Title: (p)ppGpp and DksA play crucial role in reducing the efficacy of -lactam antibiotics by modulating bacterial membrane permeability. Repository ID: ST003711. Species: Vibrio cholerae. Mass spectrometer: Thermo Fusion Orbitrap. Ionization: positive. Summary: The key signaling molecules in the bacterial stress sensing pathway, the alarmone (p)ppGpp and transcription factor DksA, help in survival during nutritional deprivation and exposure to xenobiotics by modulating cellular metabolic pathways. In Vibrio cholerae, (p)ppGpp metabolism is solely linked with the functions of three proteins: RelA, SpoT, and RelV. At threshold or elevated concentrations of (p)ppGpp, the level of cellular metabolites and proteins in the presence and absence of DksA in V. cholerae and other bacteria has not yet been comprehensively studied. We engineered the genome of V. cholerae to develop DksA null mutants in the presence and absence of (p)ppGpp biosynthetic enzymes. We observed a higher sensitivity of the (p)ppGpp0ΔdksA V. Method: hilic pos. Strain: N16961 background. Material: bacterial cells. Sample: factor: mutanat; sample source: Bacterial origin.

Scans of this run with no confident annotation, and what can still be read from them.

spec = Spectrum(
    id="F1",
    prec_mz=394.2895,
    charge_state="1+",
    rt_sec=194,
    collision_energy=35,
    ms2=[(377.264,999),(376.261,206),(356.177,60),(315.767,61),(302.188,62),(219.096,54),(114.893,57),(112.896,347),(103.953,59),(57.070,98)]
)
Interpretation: Ion formula probably C21H37N4O3+. What was isolated is the M+1 isotope of that ion.

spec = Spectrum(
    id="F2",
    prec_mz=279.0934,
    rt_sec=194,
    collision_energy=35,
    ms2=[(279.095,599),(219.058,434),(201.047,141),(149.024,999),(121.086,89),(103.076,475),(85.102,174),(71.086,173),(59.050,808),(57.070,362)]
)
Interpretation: Ion formula probably C18H16OP+. The spectrum may be mixed.

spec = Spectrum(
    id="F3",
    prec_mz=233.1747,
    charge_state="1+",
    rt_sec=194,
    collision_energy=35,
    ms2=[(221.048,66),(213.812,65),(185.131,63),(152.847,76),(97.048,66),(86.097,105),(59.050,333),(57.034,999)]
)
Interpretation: No confident formula. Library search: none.

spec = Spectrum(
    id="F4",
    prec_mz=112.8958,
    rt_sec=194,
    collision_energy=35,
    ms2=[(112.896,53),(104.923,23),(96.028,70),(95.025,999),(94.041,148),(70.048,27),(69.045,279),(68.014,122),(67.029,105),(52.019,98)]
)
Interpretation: No confident formula. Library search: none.

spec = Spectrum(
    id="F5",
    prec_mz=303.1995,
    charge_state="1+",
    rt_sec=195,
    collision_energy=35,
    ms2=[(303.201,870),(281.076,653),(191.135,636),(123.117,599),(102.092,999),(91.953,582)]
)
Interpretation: Ion formula probably C15H28NO5+. What was isolated is the M+1 isotope of that ion.

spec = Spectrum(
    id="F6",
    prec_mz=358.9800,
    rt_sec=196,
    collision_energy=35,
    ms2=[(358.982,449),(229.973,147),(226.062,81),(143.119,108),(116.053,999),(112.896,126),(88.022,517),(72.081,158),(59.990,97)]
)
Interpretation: Probably not a sample metabolite as such: aluminium adduct ion, AlC15H8O7S+. Estimated probability 0.62.

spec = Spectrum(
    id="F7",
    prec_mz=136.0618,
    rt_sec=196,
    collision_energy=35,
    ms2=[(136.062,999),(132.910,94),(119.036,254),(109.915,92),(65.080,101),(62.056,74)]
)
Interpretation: Composition C5H6N5+; not identified further.

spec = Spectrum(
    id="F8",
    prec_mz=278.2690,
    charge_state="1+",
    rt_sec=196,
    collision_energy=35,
    ms2=[(243.793,37),(219.058,81),(201.047,45),(149.024,78),(121.086,116,"C5H13O3+"),(103.076,655,"C5H11O2+"),(85.102,239,"C6H13+"),(71.086,289,"C5H11+"),(59.050,999,"C3H7O+"),(57.070,370,"C4H9+")]
)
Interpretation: Tentatively 1-[2-(2-methoxyethoxy)ethoxy]decane, CCCCCCCCCCOCCOCCOC or a related isomer (C15H32O3, [M+NH4]+). Class: Organooxygen compounds. Estimated probability 0.52.
Chance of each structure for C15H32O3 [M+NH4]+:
52% 1-[2-(2-methoxyethoxy)ethoxy]decane, CCCCCCCCCCOCCOCCOC
4% 2-(1-decoxypropan-2-yloxy)ethanol, CCCCCCCCCCOCC(C)OCCO
44% none of these

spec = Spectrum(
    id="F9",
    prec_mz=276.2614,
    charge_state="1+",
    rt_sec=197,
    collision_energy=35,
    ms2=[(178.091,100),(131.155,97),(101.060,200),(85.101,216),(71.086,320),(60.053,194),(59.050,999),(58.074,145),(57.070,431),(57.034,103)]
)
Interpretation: Likely formula C16H34O3 ([M+H]+, ion C16H35O3+). What was isolated is the M+1 isotope of that ion. Estimated probability 0.90.

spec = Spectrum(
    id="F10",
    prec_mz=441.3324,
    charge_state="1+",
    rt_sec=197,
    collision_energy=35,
    ms2=[(441.334,819,"C24H45N2O5+ precursor"),(431.947,75),(202.181,217,"C11H24NO2+"),(114.894,119),(112.896,94),(102.092,999,"C5H12NO+"),(89.072,69,"C3H9N2O+"),(58.065,135,"C3H8N+")]
)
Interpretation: Likely formula C24H44N2O5 ([M+H]+, ion C24H45N2O5+). A better scan would help confirm this. Estimated probability 0.84.
Chance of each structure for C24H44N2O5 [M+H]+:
13% CC1(C)CC(OC(=O)CCC(=O)OC2CC(C)(C)N(CCO)C(C)(C)C2)CC(C)(C)N1 (in silico)
87% none of these

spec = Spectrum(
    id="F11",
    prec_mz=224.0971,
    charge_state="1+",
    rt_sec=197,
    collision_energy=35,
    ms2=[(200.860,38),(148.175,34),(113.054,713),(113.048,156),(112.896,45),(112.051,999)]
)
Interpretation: Composition C8H11N6O2+; not identified further. What was isolated is the M+1 isotope of that ion. Estimated probability 0.98.

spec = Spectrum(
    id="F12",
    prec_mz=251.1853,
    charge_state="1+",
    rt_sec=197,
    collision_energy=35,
    ms2=[(243.789,45),(240.824,47),(205.986,51),(117.092,73,"C6H13O2+"),(77.100,43),(59.050,999,"C3H7O+"),(57.034,174,"C3H5O+")]
)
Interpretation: Tentatively Tetrapropylene glycol, CC(O)COC(C)COC(C)COC(C)CO or a related isomer (C12H26O5, [M+H]+). Class: Organooxygen compounds. Estimated probability 0.51.
Chance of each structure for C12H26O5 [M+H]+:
38% Tetrapropylene glycol, CC(O)COC(C)COC(C)COC(C)CO
7% CC(O)COCC(C)OC(C)COCC(C)O
6% 1-[2-[2-(2-hydroxypropoxy)propoxy]propoxy]propan-2-ol, CC(O)COCC(C)OCC(C)OCC(C)O
4% 3-[3-[3-(3-hydroxypropoxy)propoxy]propoxy]propan-1-ol, OCCCOCCCOCCCOCCCO
45% none of these

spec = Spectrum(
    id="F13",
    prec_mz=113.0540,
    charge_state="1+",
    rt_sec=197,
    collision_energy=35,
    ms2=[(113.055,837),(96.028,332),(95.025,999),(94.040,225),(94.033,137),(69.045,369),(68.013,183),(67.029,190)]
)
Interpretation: [M+H]+ of C4H5N3O, probably Cytosine, N=c1ccnc(O)[nH]1. Class: Diazines. What was isolated is the M+1 isotope of that ion. Estimated probability 0.85. The spectrum may be mixed.

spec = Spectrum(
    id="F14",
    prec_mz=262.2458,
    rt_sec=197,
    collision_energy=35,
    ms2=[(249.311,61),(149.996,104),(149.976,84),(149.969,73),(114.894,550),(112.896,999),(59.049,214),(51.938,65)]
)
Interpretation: Composition C15H33O3+; not identified further. What was isolated is the M+1 isotope of that ion. The spectrum may be mixed.

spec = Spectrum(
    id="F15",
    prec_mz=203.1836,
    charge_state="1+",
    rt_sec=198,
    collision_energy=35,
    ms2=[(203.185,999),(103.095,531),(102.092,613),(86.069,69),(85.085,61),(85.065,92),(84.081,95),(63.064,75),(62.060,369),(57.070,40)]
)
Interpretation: Composition C11H24NO2+; not identified further. Class: Piperidines. What was isolated is the M+1 isotope of that ion. Estimated probability 0.98.

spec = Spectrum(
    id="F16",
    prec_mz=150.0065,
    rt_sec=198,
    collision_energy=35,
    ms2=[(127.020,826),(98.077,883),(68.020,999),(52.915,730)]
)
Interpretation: Composition C4H5KN3O+; not identified further. Another ion of the same compound would help confirm this. Much of the strong signal is not assigned to this ion.

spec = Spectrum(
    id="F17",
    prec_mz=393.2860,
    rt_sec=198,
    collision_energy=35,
    ms2=[(376.261,999,"C21H34N3O3+ (NH3 lost)"),(302.188,93),(293.187,36),(292.203,54,"C16H26N3O2+"),(275.176,32),(250.034,21),(218.129,30),(209.129,34),(112.896,124),(57.070,89,"C4H9+")]
)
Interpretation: Tentatively CC(C)(C)C(=O)Nc1cc(NC(=O)C(C)(C)C)cc(NC(=O)C(C)(C)C)c1 or a related isomer (C21H33N3O3, [M+NH4]+). Class: Benzene and substituted derivatives. Estimated probability 0.51.
Chance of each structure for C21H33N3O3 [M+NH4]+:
36% CC(C)(C)C(=O)Nc1cc(NC(=O)C(C)(C)C)cc(NC(=O)C(C)(C)C)c1
64% none of these

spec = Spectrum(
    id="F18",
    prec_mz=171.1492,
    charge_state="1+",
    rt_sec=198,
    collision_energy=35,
    ms2=[(171.150,819,"C9H19N2O+ precursor"),(165.186,155),(153.930,160),(112.896,253),(110.941,159),(89.071,424,"C3H9N2O+ (C6H10 lost)"),(83.086,334,"C6H11+ (C3H8N2O lost)"),(72.045,999,"C3H6NO+ (C6H13N lost)"),(58.066,888,"C3H8N+"),(55.055,327,"C4H7+")]
)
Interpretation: Likely formula C9H18N2O ([M+H]+, ion C9H19N2O+). Estimated probability 0.88.

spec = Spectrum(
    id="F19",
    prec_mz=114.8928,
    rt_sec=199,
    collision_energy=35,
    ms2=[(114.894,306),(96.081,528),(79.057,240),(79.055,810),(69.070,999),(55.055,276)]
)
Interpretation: No confident formula. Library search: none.

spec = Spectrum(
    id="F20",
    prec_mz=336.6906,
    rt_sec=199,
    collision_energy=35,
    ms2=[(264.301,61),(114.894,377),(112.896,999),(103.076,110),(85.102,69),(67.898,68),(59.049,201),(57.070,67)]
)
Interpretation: Reads as inorganic or metal-containing ion. Estimated probability 0.80.

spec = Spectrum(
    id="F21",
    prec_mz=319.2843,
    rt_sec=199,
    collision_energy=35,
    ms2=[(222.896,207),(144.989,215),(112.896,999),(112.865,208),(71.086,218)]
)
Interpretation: Ion formula probably C18H39O4+. Another ion of the same compound would help confirm this. Much of the strong signal is not assigned to this ion.

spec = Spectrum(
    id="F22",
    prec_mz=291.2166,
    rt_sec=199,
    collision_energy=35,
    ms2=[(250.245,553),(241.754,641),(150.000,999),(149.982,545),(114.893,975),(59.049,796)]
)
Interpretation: Ion formula probably C15H31O5+. A better scan would help confirm this. Much of the strong signal is not assigned to this ion.

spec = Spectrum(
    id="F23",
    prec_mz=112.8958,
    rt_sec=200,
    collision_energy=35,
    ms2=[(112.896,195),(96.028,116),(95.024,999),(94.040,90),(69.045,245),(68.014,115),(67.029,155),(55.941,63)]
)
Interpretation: No confident formula. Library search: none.

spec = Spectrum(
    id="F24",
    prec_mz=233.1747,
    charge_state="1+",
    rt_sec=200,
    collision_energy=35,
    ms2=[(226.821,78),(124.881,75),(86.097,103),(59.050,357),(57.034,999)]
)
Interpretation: No confident formula. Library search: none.

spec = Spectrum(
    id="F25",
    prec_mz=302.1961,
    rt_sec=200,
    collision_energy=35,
    ms2=[(302.197,943,"C15H28NO5+ precursor"),(203.140,121),(202.109,335,"C9H16NO4+"),(123.117,267,"C9H15+"),(112.896,180),(102.092,999,"C5H12NO+"),(100.965,122),(81.070,199,"C6H9+"),(62.011,124),(60.925,141)]
)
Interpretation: Likely formula C15H27NO5 ([M+H]+, ion C15H28NO5+). Estimated probability 0.80.
Chance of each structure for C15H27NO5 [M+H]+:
27% CC1(C)CC(O)CC(C)(C)N1CCOC(=O)CCC(=O)O
73% none of these

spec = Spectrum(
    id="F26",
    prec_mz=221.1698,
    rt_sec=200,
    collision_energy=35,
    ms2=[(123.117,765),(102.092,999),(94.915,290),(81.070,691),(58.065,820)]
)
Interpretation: Reads as multiply charged ion. Another ion of the same compound would help confirm this. Estimated probability 0.90.

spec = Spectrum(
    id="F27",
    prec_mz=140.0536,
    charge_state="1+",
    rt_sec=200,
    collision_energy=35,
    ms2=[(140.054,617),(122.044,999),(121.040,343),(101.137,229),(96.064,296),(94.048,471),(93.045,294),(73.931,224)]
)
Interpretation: Composition C6H7N2O2+; not identified further. What was isolated is the M+1 isotope of that ion. The spectrum may be mixed.

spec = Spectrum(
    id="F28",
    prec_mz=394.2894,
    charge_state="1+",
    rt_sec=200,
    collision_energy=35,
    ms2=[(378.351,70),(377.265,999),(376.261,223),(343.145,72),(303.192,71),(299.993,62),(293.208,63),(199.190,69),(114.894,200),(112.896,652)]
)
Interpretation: Ion formula probably C21H37N4O3+. What was isolated is the M+1 isotope of that ion.

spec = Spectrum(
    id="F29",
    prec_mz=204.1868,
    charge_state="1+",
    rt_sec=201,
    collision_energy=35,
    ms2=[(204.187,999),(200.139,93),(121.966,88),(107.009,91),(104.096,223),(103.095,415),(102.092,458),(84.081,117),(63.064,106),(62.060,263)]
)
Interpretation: Ion formula probably C11H24NO2+. What was isolated is the M+2 isotope of that ion.

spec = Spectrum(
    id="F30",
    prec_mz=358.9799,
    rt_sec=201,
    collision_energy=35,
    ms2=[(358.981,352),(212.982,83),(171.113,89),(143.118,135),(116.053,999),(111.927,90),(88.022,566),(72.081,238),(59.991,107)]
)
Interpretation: No confident formula. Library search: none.

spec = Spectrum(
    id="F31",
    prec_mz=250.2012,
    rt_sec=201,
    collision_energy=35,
    ms2=[(173.857,65),(157.123,143,"C9H17O2+ (C3H11NO2 lost)"),(115.076,88,"C6H11O2+"),(101.940,65),(99.081,89,"C6H11O+"),(71.068,64),(59.050,386,"C3H7O+"),(58.909,69),(58.907,69),(57.034,999,"C3H5O+")]
)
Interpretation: Ion formula probably C12H28NO4+. Estimated probability 0.67.
Chance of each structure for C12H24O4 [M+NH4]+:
31% C=CCOCC(C)OCC(C)OCC(C)O
5% 2-[2-(2-prop-2-enoxypropoxy)propoxy]propan-1-ol, C=CCOC(C)COC(C)COC(C)CO
64% none of these

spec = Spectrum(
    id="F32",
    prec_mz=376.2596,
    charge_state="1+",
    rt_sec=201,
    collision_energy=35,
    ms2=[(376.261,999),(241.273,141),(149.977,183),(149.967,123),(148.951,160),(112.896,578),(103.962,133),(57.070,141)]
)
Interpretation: Ion formula probably C21H34N3O3+. Another ion of the same compound would help confirm this. Much of the strong signal is not assigned to this ion.

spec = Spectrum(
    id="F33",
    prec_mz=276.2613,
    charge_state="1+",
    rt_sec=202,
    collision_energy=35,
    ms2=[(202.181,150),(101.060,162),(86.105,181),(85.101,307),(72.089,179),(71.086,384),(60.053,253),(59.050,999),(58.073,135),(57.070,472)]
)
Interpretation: Likely formula C16H34O3 ([M+H]+, ion C16H35O3+). What was isolated is the M+1 isotope of that ion. Estimated probability 0.91.

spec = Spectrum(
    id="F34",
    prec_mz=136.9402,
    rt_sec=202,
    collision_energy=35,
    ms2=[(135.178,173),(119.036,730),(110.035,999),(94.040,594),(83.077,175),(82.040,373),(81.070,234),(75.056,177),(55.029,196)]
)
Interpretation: No confident formula. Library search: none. The spectrum may be mixed.
